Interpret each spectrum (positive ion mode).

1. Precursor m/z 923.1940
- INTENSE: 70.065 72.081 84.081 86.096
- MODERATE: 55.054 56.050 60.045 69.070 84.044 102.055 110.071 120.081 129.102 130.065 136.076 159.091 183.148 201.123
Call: Small ions: 159.091 C10H11N2+, 136.076 C8H10NO+, 130.065 C9H8N+, 129.102 C6H13N2O+, 120.081 C8H10N+, 110.071 C5H8N3+, 102.055 C4H8NO2+, 86.096 C5H12N+, 84.081 C5H10N+, 84.044 C4H6NO+, 72.081 C4H10N+, 70.065 C4H8N+, 69.070 C5H9+, 60.045 C2H6NO+, 56.050 C3H6N+, 55.054 C4H7+. Possible markers: 136.076 (tyrosine immonium), 110.071 (histidine immonium), 86.096 (leucine or isoleucine immonium). Formula: undetermined. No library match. RT = 338 s

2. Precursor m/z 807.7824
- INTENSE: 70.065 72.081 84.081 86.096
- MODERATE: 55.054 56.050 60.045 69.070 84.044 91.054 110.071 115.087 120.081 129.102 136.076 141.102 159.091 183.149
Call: Small ions: 159.091 C10H11N2+, 141.102 C7H13N2O+, 136.076 C8H10NO+, 129.102 C6H13N2O+, 120.081 C8H10N+, 115.087 C5H11N2O+, 110.071 C5H8N3+, 91.054 C7H7+, 86.096 C5H12N+, 84.081 C5H10N+, 84.044 C4H6NO+, 72.081 C4H10N+, 70.065 C4H8N+, 69.070 C5H9+, 60.045 C2H6NO+, 56.050 C3H6N+, 55.054 C4H7+. Possible markers: 136.076 (tyrosine immonium), 120.081 (phenylalanine immonium), 110.071 (histidine immonium). Formula: undetermined. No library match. RT = 336 s

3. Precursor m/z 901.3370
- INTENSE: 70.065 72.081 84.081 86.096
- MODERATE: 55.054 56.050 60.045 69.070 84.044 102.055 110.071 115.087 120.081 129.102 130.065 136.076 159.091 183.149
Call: Small ions: 159.091 C10H11N2+, 136.076 C8H10NO+, 130.065 C9H8N+, 129.102 C6H13N2O+, 120.081 C8H10N+, 115.087 C5H11N2O+, 110.071 C5H8N3+, 102.055 C4H8NO2+, 86.096 C5H12N+, 84.081 C5H10N+, 84.044 C4H6NO+, 72.081 C4H10N+, 70.065 C4H8N+, 69.070 C5H9+, 60.045 C2H6NO+, 56.050 C3H6N+, 55.054 C4H7+. Possible markers: 136.076 (tyrosine immonium), 110.071 (histidine immonium), 86.096 (leucine or isoleucine immonium). Formula: undetermined. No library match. RT = 336 s

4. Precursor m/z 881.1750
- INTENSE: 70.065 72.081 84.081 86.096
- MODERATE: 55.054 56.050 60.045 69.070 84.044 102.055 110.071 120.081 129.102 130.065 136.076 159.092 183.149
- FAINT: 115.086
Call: Small ions: 159.092 C10H11N2+, 136.076 C8H10NO+, 130.065 C9H8N+, 129.102 C6H13N2O+, 120.081 C8H10N+, 110.071 C5H8N3+, 102.055 C4H8NO2+, 86.096 C5H12N+, 84.081 C5H10N+, 84.044 C4H6NO+, 72.081 C4H10N+, 70.065 C4H8N+, 69.070 C5H9+, 60.045 C2H6NO+, 56.050 C3H6N+, 55.054 C4H7+. Possible markers: 136.076 (tyrosine immonium), 110.071 (histidine immonium), 86.096 (leucine or isoleucine immonium). Formula: undetermined. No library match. RT = 333 s

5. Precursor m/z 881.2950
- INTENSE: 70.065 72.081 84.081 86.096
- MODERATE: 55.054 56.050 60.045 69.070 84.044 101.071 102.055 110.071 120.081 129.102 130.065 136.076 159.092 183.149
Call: Small ions: 159.092 C10H11N2+, 136.076 C8H10NO+, 130.065 C9H8N+, 129.102 C6H13N2O+, 120.081 C8H10N+, 110.071 C5H8N3+, 102.055 C4H8NO2+, 101.071 C4H9N2O+, 86.096 C5H12N+, 84.081 C5H10N+, 84.044 C4H6NO+, 72.081 C4H10N+, 70.065 C4H8N+, 69.070 C5H9+, 60.045 C2H6NO+, 56.050 C3H6N+, 55.054 C4H7+. Possible markers: 136.076 (tyrosine immonium), 110.071 (histidine immonium), 86.096 (leucine or isoleucine immonium). Formula: undetermined. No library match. RT = 335 s

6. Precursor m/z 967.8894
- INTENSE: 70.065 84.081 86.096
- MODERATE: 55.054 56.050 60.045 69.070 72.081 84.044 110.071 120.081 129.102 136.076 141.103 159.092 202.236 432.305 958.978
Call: Small ions: 159.092 C10H11N2+, 136.076 C8H10NO+, 129.102 C6H13N2O+, 120.081 C8H10N+, 110.071 C5H8N3+, 86.096 C5H12N+, 84.081 C5H10N+, 84.044 C4H6NO+, 72.081 C4H10N+, 70.065 C4H8N+, 69.070 C5H9+, 60.045 C2H6NO+, 56.050 C3H6N+, 55.054 C4H7+. Possible markers: 120.081 (phenylalanine immonium), 110.071 (histidine immonium), 86.096 (leucine or isoleucine immonium). Formula: undetermined. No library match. RT = 333 s

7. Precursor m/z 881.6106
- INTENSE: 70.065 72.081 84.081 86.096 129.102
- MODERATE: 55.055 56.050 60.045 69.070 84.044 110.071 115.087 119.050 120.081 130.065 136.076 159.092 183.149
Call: Small ions: 159.092 C10H11N2+, 136.076 C8H10NO+, 130.065 C9H8N+, 129.102 C6H13N2O+, 120.081 C8H10N+, 115.087 C5H11N2O+, 110.071 C5H8N3+, 86.096 C5H12N+, 84.081 C5H10N+, 84.044 C4H6NO+, 72.081 C4H10N+, 70.065 C4H8N+, 69.070 C5H9+, 60.045 C2H6NO+, 56.050 C3H6N+, 55.055 C4H7+. Possible markers: 136.076 (tyrosine immonium), 110.071 (histidine immonium), 86.096 (leucine or isoleucine immonium). Formula: undetermined. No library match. RT = 337 s

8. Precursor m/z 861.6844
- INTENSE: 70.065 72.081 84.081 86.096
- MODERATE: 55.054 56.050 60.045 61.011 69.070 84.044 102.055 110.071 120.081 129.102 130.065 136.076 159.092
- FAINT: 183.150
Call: Small ions: 159.092 C10H11N2+, 136.076 C8H10NO+, 130.065 C9H8N+, 129.102 C6H13N2O+, 120.081 C8H10N+, 110.071 C5H8N3+, 102.055 C4H8NO2+, 86.096 C5H12N+, 84.081 C5H10N+, 84.044 C4H6NO+, 72.081 C4H10N+, 70.065 C4H8N+, 69.070 C5H9+, 60.045 C2H6NO+, 56.050 C3H6N+, 55.054 C4H7+. Possible markers: 136.076 (tyrosine immonium), 110.071 (histidine immonium), 86.096 (leucine or isoleucine immonium). Formula: undetermined. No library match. RT = 337 s

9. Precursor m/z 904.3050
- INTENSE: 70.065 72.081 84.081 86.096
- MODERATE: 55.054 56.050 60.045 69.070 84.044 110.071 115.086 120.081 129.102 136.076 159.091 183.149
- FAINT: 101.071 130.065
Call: Small ions: 159.091 C10H11N2+, 136.076 C8H10NO+, 129.102 C6H13N2O+, 120.081 C8H10N+, 115.086 C5H11N2O+, 110.071 C5H8N3+, 86.096 C5H12N+, 84.081 C5H10N+, 84.044 C4H6NO+, 72.081 C4H10N+, 70.065 C4H8N+, 69.070 C5H9+, 60.045 C2H6NO+, 56.050 C3H6N+, 55.054 C4H7+. Possible markers: 136.076 (tyrosine immonium), 86.096 (leucine or isoleucine immonium), 84.081 (lysine or pipecolate immonium). Formula: undetermined. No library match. RT = 335 s

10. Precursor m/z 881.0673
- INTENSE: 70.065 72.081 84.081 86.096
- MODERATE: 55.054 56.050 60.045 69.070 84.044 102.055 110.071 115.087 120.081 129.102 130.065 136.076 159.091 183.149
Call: Small ions: 159.091 C10H11N2+, 136.076 C8H10NO+, 130.065 C9H8N+, 129.102 C6H13N2O+, 120.081 C8H10N+, 115.087 C5H11N2O+, 110.071 C5H8N3+, 102.055 C4H8NO2+, 86.096 C5H12N+, 84.081 C5H10N+, 84.044 C4H6NO+, 72.081 C4H10N+, 70.065 C4H8N+, 69.070 C5H9+, 60.045 C2H6NO+, 56.050 C3H6N+, 55.054 C4H7+. Possible markers: 136.076 (tyrosine immonium), 110.071 (histidine immonium), 86.096 (leucine or isoleucine immonium). Formula: undetermined. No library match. RT = 332 s

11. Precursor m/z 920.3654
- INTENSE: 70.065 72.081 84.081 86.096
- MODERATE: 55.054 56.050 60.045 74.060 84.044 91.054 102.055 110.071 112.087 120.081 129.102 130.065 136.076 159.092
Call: Small ions: 159.092 C10H11N2+, 136.076 C8H10NO+, 130.065 C9H8N+, 129.102 C6H13N2O+, 120.081 C8H10N+, 112.087 C5H10N3+, 110.071 C5H8N3+, 102.055 C4H8NO2+, 91.054 C7H7+, 86.096 C5H12N+, 84.081 C5H10N+, 84.044 C4H6NO+, 74.060 C3H8NO+, 72.081 C4H10N+, 70.065 C4H8N+, 60.045 C2H6NO+, 56.050 C3H6N+, 55.054 C4H7+. Possible markers: 136.076 (tyrosine immonium), 120.081 (phenylalanine immonium), 110.071 (histidine immonium). Formula: undetermined. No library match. RT = 335 s

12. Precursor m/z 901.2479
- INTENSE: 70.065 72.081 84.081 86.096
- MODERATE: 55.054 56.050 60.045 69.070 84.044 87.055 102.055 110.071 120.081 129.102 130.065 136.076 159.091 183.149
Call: Small ions: 159.091 C10H11N2+, 136.076 C8H10NO+, 130.065 C9H8N+, 129.102 C6H13N2O+, 120.081 C8H10N+, 110.071 C5H8N3+, 102.055 C4H8NO2+, 87.055 C3H7N2O+, 86.096 C5H12N+, 84.081 C5H10N+, 84.044 C4H6NO+, 72.081 C4H10N+, 70.065 C4H8N+, 69.070 C5H9+, 60.045 C2H6NO+, 56.050 C3H6N+, 55.054 C4H7+. Possible markers: 136.076 (tyrosine immonium), 110.071 (histidine immonium), 86.096 (leucine or isoleucine immonium). Formula: undetermined. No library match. RT = 333 s

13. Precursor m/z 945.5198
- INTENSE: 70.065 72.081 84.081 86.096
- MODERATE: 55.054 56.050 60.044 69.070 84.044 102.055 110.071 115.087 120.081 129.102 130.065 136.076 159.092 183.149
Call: Small ions: 159.092 C10H11N2+, 136.076 C8H10NO+, 130.065 C9H8N+, 129.102 C6H13N2O+, 120.081 C8H10N+, 115.087 C5H11N2O+, 110.071 C5H8N3+, 102.055 C4H8NO2+, 86.096 C5H12N+, 84.081 C5H10N+, 84.044 C4H6NO+, 72.081 C4H10N+, 70.065 C4H8N+, 69.070 C5H9+, 60.044 C2H6NO+, 56.050 C3H6N+, 55.054 C4H7+. Possible markers: 136.076 (tyrosine immonium), 110.071 (histidine immonium), 86.096 (leucine or isoleucine immonium). Formula: undetermined. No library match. RT = 336 s

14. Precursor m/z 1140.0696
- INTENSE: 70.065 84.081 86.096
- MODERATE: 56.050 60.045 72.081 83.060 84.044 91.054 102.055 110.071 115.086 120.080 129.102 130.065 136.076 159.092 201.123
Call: Small ions: 159.092 C10H11N2+, 136.076 C8H10NO+, 130.065 C9H8N+, 129.102 C6H13N2O+, 120.080 C8H10N+, 115.086 C5H11N2O+, 110.071 C5H8N3+, 102.055 C4H8NO2+, 91.054 C7H7+, 86.096 C5H12N+, 84.081 C5H10N+, 84.044 C4H6NO+, 83.060 C4H7N2+, 72.081 C4H10N+, 70.065 C4H8N+, 60.045 C2H6NO+, 56.050 C3H6N+. Possible markers: 136.076 (tyrosine immonium), 110.071 (histidine immonium), 86.096 (leucine or isoleucine immonium). Formula: undetermined. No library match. RT = 334 s

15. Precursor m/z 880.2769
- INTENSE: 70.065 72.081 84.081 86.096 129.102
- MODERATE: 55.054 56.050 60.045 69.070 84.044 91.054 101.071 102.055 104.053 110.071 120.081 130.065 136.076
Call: Small ions: 136.076 C8H10NO+, 130.065 C9H8N+, 129.102 C6H13N2O+, 120.081 C8H10N+, 110.071 C5H8N3+, 102.055 C4H8NO2+, 101.071 C4H9N2O+, 91.054 C7H7+, 86.096 C5H12N+, 84.081 C5H10N+, 84.044 C4H6NO+, 72.081 C4H10N+, 70.065 C4H8N+, 69.070 C5H9+, 60.045 C2H6NO+, 56.050 C3H6N+, 55.054 C4H7+. Possible markers: 136.076 (tyrosine immonium), 110.071 (histidine immonium), 86.096 (leucine or isoleucine immonium). Formula: undetermined. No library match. RT = 334 s

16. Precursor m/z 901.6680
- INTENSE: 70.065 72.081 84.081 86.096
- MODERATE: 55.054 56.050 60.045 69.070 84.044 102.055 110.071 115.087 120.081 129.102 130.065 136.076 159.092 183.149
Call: Small ions: 159.092 C10H11N2+, 136.076 C8H10NO+, 130.065 C9H8N+, 129.102 C6H13N2O+, 120.081 C8H10N+, 115.087 C5H11N2O+, 110.071 C5H8N3+, 102.055 C4H8NO2+, 86.096 C5H12N+, 84.081 C5H10N+, 84.044 C4H6NO+, 72.081 C4H10N+, 70.065 C4H8N+, 69.070 C5H9+, 60.045 C2H6NO+, 56.050 C3H6N+, 55.054 C4H7+. Possible markers: 136.076 (tyrosine immonium), 110.071 (histidine immonium), 86.096 (leucine or isoleucine immonium). Formula: undetermined. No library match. RT = 334 s

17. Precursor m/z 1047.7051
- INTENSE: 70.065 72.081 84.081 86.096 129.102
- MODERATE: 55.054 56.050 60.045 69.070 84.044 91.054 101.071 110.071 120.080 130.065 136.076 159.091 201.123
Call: Small ions: 159.091 C10H11N2+, 136.076 C8H10NO+, 130.065 C9H8N+, 129.102 C6H13N2O+, 120.080 C8H10N+, 110.071 C5H8N3+, 101.071 C4H9N2O+, 91.054 C7H7+, 86.096 C5H12N+, 84.081 C5H10N+, 84.044 C4H6NO+, 72.081 C4H10N+, 70.065 C4H8N+, 69.070 C5H9+, 60.045 C2H6NO+, 56.050 C3H6N+, 55.054 C4H7+. Possible markers: 136.076 (tyrosine immonium), 110.071 (histidine immonium), 86.096 (leucine or isoleucine immonium). Formula: undetermined. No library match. RT = 336 s

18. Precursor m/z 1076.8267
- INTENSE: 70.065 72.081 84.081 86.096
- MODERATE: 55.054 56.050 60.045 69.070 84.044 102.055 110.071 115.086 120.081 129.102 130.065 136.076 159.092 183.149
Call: Small ions: 159.092 C10H11N2+, 136.076 C8H10NO+, 130.065 C9H8N+, 129.102 C6H13N2O+, 120.081 C8H10N+, 115.086 C5H11N2O+, 110.071 C5H8N3+, 102.055 C4H8NO2+, 86.096 C5H12N+, 84.081 C5H10N+, 84.044 C4H6NO+, 72.081 C4H10N+, 70.065 C4H8N+, 69.070 C5H9+, 60.045 C2H6NO+, 56.050 C3H6N+, 55.054 C4H7+. Possible markers: 136.076 (tyrosine immonium), 110.071 (histidine immonium), 86.096 (leucine or isoleucine immonium). Formula: undetermined. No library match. RT = 333 s

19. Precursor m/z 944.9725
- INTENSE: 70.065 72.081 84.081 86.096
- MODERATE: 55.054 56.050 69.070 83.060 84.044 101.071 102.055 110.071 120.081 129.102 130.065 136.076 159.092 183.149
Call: Small ions: 159.092 C10H11N2+, 136.076 C8H10NO+, 130.065 C9H8N+, 129.102 C6H13N2O+, 120.081 C8H10N+, 110.071 C5H8N3+, 102.055 C4H8NO2+, 101.071 C4H9N2O+, 86.096 C5H12N+, 84.081 C5H10N+, 84.044 C4H6NO+, 83.060 C4H7N2+, 72.081 C4H10N+, 70.065 C4H8N+, 69.070 C5H9+, 56.050 C3H6N+, 55.054 C4H7+. Possible markers: 136.076 (tyrosine immonium), 110.071 (histidine immonium), 86.096 (leucine or isoleucine immonium). Formula: undetermined. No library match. RT = 332 s

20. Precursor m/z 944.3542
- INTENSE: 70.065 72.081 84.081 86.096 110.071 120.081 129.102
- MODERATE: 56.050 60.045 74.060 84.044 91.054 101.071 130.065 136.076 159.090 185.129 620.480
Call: Small ions: 136.076 C8H10NO+, 130.065 C9H8N+, 129.102 C6H13N2O+, 120.081 C8H10N+, 110.071 C5H8N3+, 101.071 C4H9N2O+, 91.054 C7H7+, 86.096 C5H12N+, 84.081 C5H10N+, 84.044 C4H6NO+, 74.060 C3H8NO+, 72.081 C4H10N+, 70.065 C4H8N+, 60.045 C2H6NO+, 56.050 C3H6N+. Possible markers: 136.076 (tyrosine immonium), 120.081 (phenylalanine immonium), 110.071 (histidine immonium). Formula: undetermined. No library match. RT = 337 s

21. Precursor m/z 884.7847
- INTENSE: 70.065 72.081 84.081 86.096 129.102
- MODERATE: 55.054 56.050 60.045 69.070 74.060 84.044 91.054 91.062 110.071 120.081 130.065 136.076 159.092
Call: Small ions: 159.092 C10H11N2+, 136.076 C8H10NO+, 130.065 C9H8N+, 129.102 C6H13N2O+, 120.081 C8H10N+, 110.071 C5H8N3+, 91.054 C7H7+, 86.096 C5H12N+, 84.081 C5H10N+, 84.044 C4H6NO+, 74.060 C3H8NO+, 72.081 C4H10N+, 70.065 C4H8N+, 69.070 C5H9+, 60.045 C2H6NO+, 56.050 C3H6N+, 55.054 C4H7+. Possible markers: 136.076 (tyrosine immonium), 110.071 (histidine immonium), 86.096 (leucine or isoleucine immonium). Formula: undetermined. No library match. RT = 337 s

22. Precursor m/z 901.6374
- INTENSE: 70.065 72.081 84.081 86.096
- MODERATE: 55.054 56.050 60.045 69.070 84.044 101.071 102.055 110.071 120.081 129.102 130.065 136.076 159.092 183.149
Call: Small ions: 159.092 C10H11N2+, 136.076 C8H10NO+, 130.065 C9H8N+, 129.102 C6H13N2O+, 120.081 C8H10N+, 110.071 C5H8N3+, 102.055 C4H8NO2+, 101.071 C4H9N2O+, 86.096 C5H12N+, 84.081 C5H10N+, 84.044 C4H6NO+, 72.081 C4H10N+, 70.065 C4H8N+, 69.070 C5H9+, 60.045 C2H6NO+, 56.050 C3H6N+, 55.054 C4H7+. Possible markers: 136.076 (tyrosine immonium), 110.071 (histidine immonium), 86.096 (leucine or isoleucine immonium). Formula: undetermined. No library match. RT = 334 s

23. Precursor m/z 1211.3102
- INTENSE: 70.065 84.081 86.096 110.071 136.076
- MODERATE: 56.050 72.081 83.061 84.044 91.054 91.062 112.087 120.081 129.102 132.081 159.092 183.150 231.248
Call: Small ions: 159.092 C10H11N2+, 136.076 C8H10NO+, 132.081 C9H10N+, 129.102 C6H13N2O+, 120.081 C8H10N+, 112.087 C5H10N3+, 110.071 C5H8N3+, 91.054 C7H7+, 86.096 C5H12N+, 84.081 C5H10N+, 84.044 C4H6NO+, 83.061 C4H7N2+, 72.081 C4H10N+, 70.065 C4H8N+, 56.050 C3H6N+. Possible markers: 136.076 (tyrosine immonium), 110.071 (histidine immonium), 86.096 (leucine or isoleucine immonium). Formula: undetermined. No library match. RT = 337 s

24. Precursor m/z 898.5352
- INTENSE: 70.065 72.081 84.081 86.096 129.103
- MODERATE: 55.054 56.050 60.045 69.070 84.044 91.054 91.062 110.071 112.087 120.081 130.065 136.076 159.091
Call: Small ions: 159.091 C10H11N2+, 136.076 C8H10NO+, 130.065 C9H8N+, 129.103 C6H13N2O+, 120.081 C8H10N+, 112.087 C5H10N3+, 110.071 C5H8N3+, 91.054 C7H7+, 86.096 C5H12N+, 84.081 C5H10N+, 84.044 C4H6NO+, 72.081 C4H10N+, 70.065 C4H8N+, 69.070 C5H9+, 60.045 C2H6NO+, 56.050 C3H6N+, 55.054 C4H7+. Possible markers: 136.076 (tyrosine immonium), 120.081 (phenylalanine immonium), 110.071 (histidine immonium). Formula: undetermined. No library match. RT = 336 s

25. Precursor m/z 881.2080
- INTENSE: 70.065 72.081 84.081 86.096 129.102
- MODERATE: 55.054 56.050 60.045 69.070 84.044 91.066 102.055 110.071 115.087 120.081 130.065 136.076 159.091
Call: Small ions: 159.091 C10H11N2+, 136.076 C8H10NO+, 130.065 C9H8N+, 129.102 C6H13N2O+, 120.081 C8H10N+, 115.087 C5H11N2O+, 110.071 C5H8N3+, 102.055 C4H8NO2+, 86.096 C5H12N+, 84.081 C5H10N+, 84.044 C4H6NO+, 72.081 C4H10N+, 70.065 C4H8N+, 69.070 C5H9+, 60.045 C2H6NO+, 56.050 C3H6N+, 55.054 C4H7+. Possible markers: 136.076 (tyrosine immonium), 110.071 (histidine immonium), 86.096 (leucine or isoleucine immonium). Formula: undetermined. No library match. RT = 338 s

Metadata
Organism or sample type: Mus musculus
Mass spectrometer: Q Exactive
Preparation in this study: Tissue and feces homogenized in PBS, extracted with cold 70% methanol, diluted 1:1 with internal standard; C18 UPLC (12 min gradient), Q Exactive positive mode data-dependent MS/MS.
Genotype: Baat knockout
Extract: 70% methanol
Material: kidney
Project: BAAT knockout mouse metabolome
MassIVE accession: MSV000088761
